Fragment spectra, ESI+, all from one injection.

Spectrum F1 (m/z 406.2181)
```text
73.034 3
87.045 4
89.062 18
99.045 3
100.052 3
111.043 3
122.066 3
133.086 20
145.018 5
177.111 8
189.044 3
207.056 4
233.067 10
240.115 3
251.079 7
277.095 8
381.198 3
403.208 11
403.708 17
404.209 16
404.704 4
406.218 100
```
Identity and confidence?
By mass alone: 99.045 C5H7O2+, 87.045 C4H7O2+. RT 4.3 min.

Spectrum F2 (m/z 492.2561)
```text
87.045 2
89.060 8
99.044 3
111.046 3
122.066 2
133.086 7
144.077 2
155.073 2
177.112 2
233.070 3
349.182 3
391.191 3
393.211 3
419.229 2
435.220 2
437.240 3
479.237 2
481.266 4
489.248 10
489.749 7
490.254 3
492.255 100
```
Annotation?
By mass alone: 89.060 C4H9O2+, 87.045 C4H7O2+. Often a marker: 89.060 (polyethylene glycol unit); isomers are possible. RT 4.4 min.

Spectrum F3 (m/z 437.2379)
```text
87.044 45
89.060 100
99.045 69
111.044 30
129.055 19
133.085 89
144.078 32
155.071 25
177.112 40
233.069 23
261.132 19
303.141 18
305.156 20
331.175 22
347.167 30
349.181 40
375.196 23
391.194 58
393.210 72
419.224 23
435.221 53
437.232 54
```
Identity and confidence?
By mass alone: 155.071 C8H11O3+, 99.045 C5H7O2+, 89.060 C4H9O2+, 87.044 C4H7O2+. Often a marker: 89.060 (polyethylene glycol unit); isomers are possible. RT 4.3 min.

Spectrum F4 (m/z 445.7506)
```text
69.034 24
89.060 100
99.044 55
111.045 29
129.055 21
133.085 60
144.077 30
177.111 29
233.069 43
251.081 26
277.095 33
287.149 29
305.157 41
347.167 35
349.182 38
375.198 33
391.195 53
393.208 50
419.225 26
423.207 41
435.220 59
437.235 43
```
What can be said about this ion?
By mass alone: 111.045 C6H7O2+, 89.060 C4H9O2+, 69.034 C4H5O+. Often a marker: 89.060 (polyethylene glycol unit); isomers are possible. RT 4.3 min.

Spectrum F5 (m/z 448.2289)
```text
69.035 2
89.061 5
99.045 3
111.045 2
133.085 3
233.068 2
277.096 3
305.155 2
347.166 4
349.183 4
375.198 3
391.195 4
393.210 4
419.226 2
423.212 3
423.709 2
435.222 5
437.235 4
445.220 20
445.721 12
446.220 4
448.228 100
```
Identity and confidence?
By mass alone: 99.045 C5H7O2+, 89.061 C4H9O2+. Often a marker: 89.061 (polyethylene glycol unit); isomers are possible. RT 4.3 min.

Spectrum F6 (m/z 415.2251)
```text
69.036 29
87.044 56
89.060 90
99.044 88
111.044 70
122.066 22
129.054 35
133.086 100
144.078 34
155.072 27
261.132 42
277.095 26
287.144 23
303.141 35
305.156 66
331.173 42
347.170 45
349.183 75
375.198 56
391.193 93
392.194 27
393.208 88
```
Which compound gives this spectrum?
By mass alone: 89.060 C4H9O2+, 87.044 C4H7O2+. Often a marker: 89.060 (polyethylene glycol unit); isomers are possible. RT 4.2 min.

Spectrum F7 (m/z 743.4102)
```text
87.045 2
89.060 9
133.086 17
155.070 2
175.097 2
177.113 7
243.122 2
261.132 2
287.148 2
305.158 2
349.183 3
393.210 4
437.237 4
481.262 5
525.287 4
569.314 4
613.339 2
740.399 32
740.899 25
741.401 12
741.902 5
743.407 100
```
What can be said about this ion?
By mass alone: 89.060 C4H9O2+, 87.045 C4H7O2+. Often a marker: 89.060 (polyethylene glycol unit); isomers are possible. RT 4.6 min.

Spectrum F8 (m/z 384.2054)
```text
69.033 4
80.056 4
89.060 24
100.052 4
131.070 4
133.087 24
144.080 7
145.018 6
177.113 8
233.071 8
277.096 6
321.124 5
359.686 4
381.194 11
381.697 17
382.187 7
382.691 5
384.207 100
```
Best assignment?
By mass alone: 89.060 C4H9O2+. Often a marker: 89.060 (polyethylene glycol unit); isomers are possible. RT 4.2 min.

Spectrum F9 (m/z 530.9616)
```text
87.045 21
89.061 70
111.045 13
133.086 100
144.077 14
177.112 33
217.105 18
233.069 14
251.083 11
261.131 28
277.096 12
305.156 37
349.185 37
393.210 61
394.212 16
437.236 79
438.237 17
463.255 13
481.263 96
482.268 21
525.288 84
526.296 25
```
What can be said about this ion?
By mass alone: 111.045 C6H7O2+, 89.061 C4H9O2+, 87.045 C4H7O2+. Often a marker: 89.061 (polyethylene glycol unit); isomers are possible. RT 4.7 min.

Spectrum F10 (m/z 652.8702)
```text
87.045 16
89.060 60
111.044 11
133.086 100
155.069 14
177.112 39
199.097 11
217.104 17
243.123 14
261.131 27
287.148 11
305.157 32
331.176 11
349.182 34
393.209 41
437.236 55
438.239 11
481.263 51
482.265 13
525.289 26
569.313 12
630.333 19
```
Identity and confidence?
By mass alone: 89.060 C4H9O2+, 87.045 C4H7O2+. Often a marker: 89.060 (polyethylene glycol unit); isomers are possible. RT 4.5 min.

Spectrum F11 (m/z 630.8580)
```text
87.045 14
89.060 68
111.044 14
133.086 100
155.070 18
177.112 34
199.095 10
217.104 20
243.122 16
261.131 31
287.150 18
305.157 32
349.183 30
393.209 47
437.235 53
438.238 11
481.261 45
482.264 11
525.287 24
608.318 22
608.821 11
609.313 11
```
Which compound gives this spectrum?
By mass alone: 89.060 C4H9O2+, 87.045 C4H7O2+. Often a marker: 89.060 (polyethylene glycol unit); isomers are possible. RT 4.4 min.

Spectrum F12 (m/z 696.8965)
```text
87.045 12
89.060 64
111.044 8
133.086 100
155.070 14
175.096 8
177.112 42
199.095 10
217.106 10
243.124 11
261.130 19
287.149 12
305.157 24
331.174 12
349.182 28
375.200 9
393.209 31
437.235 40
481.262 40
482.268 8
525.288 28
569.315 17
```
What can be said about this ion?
By mass alone: 89.060 C4H9O2+, 87.045 C4H7O2+. Often a marker: 89.060 (polyethylene glycol unit); isomers are possible. RT 4.5 min.

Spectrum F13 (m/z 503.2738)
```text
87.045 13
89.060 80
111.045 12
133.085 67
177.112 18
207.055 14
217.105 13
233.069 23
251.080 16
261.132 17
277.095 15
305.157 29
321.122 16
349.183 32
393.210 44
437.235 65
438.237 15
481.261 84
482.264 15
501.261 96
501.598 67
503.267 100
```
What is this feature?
By mass alone: 111.045 C6H7O2+, 89.060 C4H9O2+, 87.045 C4H7O2+. Often a marker: 89.060 (polyethylene glycol unit); isomers are possible. RT 4.6 min.

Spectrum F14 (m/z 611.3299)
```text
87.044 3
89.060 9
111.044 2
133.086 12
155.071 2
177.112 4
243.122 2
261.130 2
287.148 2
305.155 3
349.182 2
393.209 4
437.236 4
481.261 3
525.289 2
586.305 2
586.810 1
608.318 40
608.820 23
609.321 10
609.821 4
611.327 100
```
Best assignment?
By mass alone: 155.071 C8H11O3+, 89.060 C4H9O2+, 87.044 C4H7O2+. Often a marker: 89.060 (polyethylene glycol unit); isomers are possible. RT 4.4 min.

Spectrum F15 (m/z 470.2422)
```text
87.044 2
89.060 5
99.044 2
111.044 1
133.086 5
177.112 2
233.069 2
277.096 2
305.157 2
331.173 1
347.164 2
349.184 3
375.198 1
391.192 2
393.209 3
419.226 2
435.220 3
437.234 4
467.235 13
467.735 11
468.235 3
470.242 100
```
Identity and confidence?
By mass alone: 89.060 C4H9O2+, 87.044 C4H7O2+. Often a marker: 89.060 (polyethylene glycol unit); isomers are possible. RT 4.4 min.

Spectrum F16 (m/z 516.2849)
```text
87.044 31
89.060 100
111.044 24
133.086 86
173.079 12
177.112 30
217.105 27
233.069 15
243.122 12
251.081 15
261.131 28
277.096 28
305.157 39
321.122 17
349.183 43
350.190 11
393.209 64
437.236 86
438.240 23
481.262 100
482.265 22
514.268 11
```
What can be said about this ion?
By mass alone: 89.060 C4H9O2+, 87.044 C4H7O2+. Often a marker: 89.060 (polyethylene glycol unit); isomers are possible. RT 4.6 min.

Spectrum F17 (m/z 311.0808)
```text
92.050 23 <C6H6N+ (*c1ccc(N)cc1)>
93.054 2
108.045 41 <C6H6NO+>
125.058 2
127.051 4
141.053 4
154.061 11 <C6H8N3O2+ (*Nc1cc(OC)nc(OC)n1)>
155.069 8
156.011 39 <C6H6NO2S+ (*S(=O)(=O)c1ccc(N)cc1)>
156.077 100 <C6H10N3O2+ (*Nc1cc(OC)nc(OC)n1)>
157.014 2
157.078 6
173.058 8
218.023 9 <C6H8N3O4S+ (*S(=O)(=O)Nc1cc(OC)nc(OC)n1)>
230.079 5
245.103 13 <C12H13N4O2+ loss of H2O2S>
311.081 16 <C12H15N4O4S+ precursor>
```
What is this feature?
[M+H]+ of C12H14N4O4S, probably Sulfadimethoxine, COc1cc(NS(=O)(=O)c2ccc(N)cc2)nc(OC)n1. Class: Benzene and substituted derivatives. RT 4.6 min.
Candidates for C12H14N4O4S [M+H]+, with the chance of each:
Sulfadimethoxine, COc1cc(NS(=O)(=O)c2ccc(N)cc2)nc(OC)n1, p=0.79
sulphamoprine, COc1cc(OC)nc(NS(=O)(=O)c2ccc(N)cc2)n1, p=0.09
Sulfadoxine, COc1ncnc(NS(=O)(=O)c2ccc(N)cc2)c1OC, p=0.05
something else, p=0.07

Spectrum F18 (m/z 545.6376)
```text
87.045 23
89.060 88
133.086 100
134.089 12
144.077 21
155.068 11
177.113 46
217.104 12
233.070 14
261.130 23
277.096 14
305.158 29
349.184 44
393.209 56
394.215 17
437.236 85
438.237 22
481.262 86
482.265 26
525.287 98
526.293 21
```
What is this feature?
By mass alone: 89.060 C4H9O2+, 87.045 C4H7O2+. Often a marker: 89.060 (polyethylene glycol unit); isomers are possible. RT 4.7 min.

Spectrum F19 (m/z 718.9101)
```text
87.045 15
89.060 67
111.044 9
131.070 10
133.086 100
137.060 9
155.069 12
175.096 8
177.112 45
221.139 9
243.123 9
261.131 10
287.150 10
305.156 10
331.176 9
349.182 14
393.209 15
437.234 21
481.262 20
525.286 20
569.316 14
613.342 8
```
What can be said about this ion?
By mass alone: 89.060 C4H9O2+, 87.045 C4H7O2+. Often a marker: 89.060 (polyethylene glycol unit); isomers are possible. RT 4.6 min.

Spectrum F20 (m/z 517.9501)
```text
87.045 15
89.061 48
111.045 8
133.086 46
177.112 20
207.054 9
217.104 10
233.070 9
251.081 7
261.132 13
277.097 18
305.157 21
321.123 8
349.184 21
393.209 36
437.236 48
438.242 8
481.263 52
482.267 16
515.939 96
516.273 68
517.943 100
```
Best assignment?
By mass alone: 111.045 C6H7O2+, 89.061 C4H9O2+, 87.045 C4H7O2+. Often a marker: 89.061 (polyethylene glycol unit); isomers are possible. RT 4.6 min.

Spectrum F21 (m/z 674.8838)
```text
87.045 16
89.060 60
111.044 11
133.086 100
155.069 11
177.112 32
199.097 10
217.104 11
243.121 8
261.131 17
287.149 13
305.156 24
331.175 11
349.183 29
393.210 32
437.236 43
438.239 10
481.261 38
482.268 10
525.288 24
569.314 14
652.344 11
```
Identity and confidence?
By mass alone: 89.060 C4H9O2+, 87.045 C4H7O2+. Often a marker: 89.060 (polyethylene glycol unit); isomers are possible. RT 4.5 min.

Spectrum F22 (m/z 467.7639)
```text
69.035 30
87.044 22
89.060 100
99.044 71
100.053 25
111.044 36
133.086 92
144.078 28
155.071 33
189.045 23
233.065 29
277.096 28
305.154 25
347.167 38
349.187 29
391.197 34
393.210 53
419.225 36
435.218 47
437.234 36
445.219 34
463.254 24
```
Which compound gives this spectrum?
By mass alone: 89.060 C4H9O2+, 87.044 C4H7O2+. Often a marker: 89.060 (polyethylene glycol unit); isomers are possible. RT 4.4 min.

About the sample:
Organism: Mus musculus
Acquired on: maXis
Preparation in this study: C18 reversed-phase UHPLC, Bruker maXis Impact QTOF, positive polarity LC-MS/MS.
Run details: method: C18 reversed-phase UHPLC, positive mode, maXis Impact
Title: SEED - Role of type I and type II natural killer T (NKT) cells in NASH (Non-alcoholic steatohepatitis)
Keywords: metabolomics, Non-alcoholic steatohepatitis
